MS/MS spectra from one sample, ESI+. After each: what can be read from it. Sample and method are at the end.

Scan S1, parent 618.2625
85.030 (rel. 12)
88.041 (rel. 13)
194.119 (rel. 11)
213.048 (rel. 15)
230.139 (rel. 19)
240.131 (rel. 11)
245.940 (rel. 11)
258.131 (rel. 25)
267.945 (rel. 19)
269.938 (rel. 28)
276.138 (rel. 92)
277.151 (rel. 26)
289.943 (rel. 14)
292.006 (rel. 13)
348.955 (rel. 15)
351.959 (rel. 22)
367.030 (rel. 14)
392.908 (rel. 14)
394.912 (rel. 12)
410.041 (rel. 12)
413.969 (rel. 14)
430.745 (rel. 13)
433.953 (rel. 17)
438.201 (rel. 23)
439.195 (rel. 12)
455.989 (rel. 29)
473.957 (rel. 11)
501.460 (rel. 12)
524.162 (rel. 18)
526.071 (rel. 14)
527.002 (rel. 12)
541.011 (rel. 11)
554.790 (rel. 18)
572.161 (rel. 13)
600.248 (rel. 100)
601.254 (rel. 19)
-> Best ion formula, uncertain: C24H44NO17+. This scan alone may not settle the call. Eluted at 53 s.

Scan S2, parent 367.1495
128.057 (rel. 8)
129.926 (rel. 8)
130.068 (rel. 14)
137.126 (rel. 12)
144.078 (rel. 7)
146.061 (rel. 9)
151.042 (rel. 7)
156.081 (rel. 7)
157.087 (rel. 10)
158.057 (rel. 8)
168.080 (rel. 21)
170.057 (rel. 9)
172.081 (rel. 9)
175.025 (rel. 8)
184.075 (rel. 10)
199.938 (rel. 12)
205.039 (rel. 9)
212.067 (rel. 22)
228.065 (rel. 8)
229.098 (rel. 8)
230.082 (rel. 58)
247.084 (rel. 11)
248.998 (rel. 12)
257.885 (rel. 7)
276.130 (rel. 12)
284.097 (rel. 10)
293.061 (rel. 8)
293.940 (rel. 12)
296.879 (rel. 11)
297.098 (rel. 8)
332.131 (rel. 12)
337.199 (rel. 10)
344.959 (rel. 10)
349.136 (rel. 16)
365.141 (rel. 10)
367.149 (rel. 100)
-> Best ion formula, uncertain: C17H23N2O7+. This scan alone may not settle the call. Eluted at 57 s.

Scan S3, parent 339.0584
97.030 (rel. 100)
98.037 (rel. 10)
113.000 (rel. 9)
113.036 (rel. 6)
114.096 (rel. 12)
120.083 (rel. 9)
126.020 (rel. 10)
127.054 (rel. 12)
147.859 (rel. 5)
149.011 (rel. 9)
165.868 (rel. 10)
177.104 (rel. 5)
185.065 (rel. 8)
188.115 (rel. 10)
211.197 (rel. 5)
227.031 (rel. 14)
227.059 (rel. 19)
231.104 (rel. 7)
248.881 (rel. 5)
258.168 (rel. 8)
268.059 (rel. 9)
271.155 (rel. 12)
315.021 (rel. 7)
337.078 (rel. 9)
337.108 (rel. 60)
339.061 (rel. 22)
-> Best ion formula, uncertain: C10H16N2O9P+. Eluted at 42 s.

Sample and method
Sample origin: Mus musculus
Instrument: maXis
Treatment: control with PIC
Material: placenta
Study: CalTech murine model autism study
